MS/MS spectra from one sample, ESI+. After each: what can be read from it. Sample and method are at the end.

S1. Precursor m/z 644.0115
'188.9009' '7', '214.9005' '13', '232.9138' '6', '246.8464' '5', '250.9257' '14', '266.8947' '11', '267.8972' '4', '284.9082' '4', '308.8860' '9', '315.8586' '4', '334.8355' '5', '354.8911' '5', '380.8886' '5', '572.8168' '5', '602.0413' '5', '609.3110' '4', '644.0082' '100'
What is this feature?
Likely inorganic or metal-containing ion. This scan alone may not settle the call. Confidence 0.78. Retention 745 s.

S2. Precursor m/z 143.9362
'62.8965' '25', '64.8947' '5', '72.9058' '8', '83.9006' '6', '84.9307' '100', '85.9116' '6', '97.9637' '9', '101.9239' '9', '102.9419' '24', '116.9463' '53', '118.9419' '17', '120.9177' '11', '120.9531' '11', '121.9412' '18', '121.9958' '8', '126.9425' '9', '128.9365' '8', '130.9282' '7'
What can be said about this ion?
Likely inorganic or metal-containing ion. Confidence 0.80. Retention 741 s.

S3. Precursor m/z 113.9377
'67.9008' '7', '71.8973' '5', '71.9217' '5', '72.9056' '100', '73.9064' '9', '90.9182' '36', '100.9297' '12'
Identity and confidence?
Likely inorganic or metal-containing ion. This scan alone may not settle the call. Confidence 0.77. Retention 750 s.

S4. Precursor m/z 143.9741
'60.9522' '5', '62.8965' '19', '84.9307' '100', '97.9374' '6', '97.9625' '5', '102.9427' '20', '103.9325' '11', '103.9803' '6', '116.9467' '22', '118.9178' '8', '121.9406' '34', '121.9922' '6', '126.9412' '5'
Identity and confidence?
Likely inorganic or metal-containing ion. Confidence 0.80. Retention 742 s.

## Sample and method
Organism: Cyanobacteria
MS platform: maXis
Sample: method: C18 reversed phase, ESI, maXis Q-TOF
Project: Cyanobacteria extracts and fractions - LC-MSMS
Keywords: Cyanobacteria
